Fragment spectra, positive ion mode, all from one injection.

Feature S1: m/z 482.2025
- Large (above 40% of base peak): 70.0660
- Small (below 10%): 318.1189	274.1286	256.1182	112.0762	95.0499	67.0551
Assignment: Likely formula C23H31NO10 ([M+H]+, ion C23H32NO10+). Collision energy 27.5.
Fragment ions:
67.0551 C5H7+
70.0660 C4H8N+
95.0499 C6H7O+
112.0762 C6H10NO+
274.1286 C12H20NO6+

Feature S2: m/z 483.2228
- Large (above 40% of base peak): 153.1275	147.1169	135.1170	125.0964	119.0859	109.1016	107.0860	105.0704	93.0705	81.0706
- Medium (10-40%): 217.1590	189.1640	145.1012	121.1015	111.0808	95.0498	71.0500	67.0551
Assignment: Tentative composition C24H35O10+. Collision energy 27.5.
Fragment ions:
67.0551 C5H7+
71.0500 C4H7O+
81.0706 C6H9+
93.0705 C7H9+
95.0498 C6H7O+
105.0704 C8H9+
107.0860 C8H11+
109.1016 C8H13+
111.0808 C7H11O+
119.0859 C9H11+
121.1015 C9H13+
125.0964 C8H13O+
135.1170 C10H15+
145.1012 C11H13+
147.1169 C11H15+
153.1275 C10H17O+
189.1640 C14H21+
217.1590 C15H21O+

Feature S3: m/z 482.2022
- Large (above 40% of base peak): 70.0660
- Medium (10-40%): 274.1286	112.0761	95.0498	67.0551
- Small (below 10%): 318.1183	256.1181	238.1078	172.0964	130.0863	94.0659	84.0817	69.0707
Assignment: Likely formula C23H31NO10 ([M+H]+, ion C23H32NO10+). Collision energy 27.5.
Fragment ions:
67.0551 C5H7+
70.0660 C4H8N+
94.0659 C6H8N+
95.0498 C6H7O+
112.0761 C6H10NO+
238.1078 C12H16NO4+
256.1181 C12H18NO5+
274.1286 C12H20NO6+

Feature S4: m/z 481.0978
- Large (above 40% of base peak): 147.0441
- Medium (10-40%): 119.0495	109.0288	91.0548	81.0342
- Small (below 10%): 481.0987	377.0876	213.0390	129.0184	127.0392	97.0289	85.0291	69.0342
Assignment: Tentative composition C21H21O13+. Collision energy 27.5.
Fragment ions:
81.0342 C5H5O+
91.0548 C7H7+
97.0289 C5H5O2+
109.0288 C6H5O2+
119.0495 C8H7O+
127.0392 C6H7O3+
147.0441 C9H7O2+
481.0987 precursor

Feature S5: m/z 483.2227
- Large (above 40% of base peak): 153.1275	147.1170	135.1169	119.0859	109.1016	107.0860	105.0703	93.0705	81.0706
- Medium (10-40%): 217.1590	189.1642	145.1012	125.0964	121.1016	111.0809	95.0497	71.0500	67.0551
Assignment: Tentative composition C24H35O10+. Collision energy 27.5.
Fragment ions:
67.0551 C5H7+
71.0500 C4H7O+
81.0706 C6H9+
93.0705 C7H9+
95.0497 C6H7O+
105.0703 C8H9+
107.0860 C8H11+
109.1016 C8H13+
111.0809 C7H11O+
119.0859 C9H11+
121.1016 C9H13+
125.0964 C8H13O+
135.1169 C10H15+
145.1012 C11H13+
147.1170 C11H15+
153.1275 C10H17O+
189.1642 C14H21+
217.1590 C15H21O+

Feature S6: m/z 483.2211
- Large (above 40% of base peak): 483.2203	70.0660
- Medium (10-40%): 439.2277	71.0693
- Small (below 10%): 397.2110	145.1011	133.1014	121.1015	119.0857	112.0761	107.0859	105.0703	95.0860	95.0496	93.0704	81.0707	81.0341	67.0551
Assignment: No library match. Formula: undetermined. Low-mass fragments fit 145.1011 C11H13+, 133.1014 C10H13+, 121.1015 C9H13+, 119.0857 C9H11+, 112.0761 C6H10NO+, 107.0859 C8H11+, 105.0703 C8H9+, 95.0860 C7H11+, 95.0496 C6H7O+, 93.0704 C7H9+, 81.0341 C5H5O+. Collision energy 27.5.

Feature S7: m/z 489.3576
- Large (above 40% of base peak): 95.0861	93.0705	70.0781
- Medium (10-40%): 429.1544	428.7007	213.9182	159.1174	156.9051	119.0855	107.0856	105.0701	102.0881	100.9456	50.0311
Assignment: Likely formula C30H48O5 ([M+H]+, ion C30H49O5+). Collision energy 27.5.
Ranked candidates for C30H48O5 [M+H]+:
bayogenin, CC1(C)CCC2(C(=O)O)CCC3(C)C(=CCC4C5(C)CC(O)C(O)C(C)(CO)C5CCC43C)C2C1: 0.13
Asiatic Acid, CC1CCC2(C(=O)O)CCC3(C)C(=CCC4C5(C)CC(O)C(O)C(C)(CO)C5CCC43C)C2C1C: 0.05
not listed: 0.82
Fragment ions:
93.0705 C7H9+
95.0861 C7H11+
105.0701 C8H9+
107.0856 C8H11+
119.0855 C9H11+
159.1174 C12H15+

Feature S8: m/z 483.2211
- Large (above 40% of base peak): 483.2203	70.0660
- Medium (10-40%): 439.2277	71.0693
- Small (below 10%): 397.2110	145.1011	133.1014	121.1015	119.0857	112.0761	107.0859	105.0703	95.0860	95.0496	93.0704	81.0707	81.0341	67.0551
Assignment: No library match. Formula: undetermined. Low-mass fragments fit 145.1011 C11H13+, 133.1014 C10H13+, 121.1015 C9H13+, 119.0857 C9H11+, 112.0761 C6H10NO+, 107.0859 C8H11+, 105.0703 C8H9+, 95.0860 C7H11+, 95.0496 C6H7O+, 93.0704 C7H9+, 81.0341 C5H5O+. Collision energy 27.5.

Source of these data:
Species named by the depositors: Perilla frutescens
Acquired on: Q Exactive
Dataset: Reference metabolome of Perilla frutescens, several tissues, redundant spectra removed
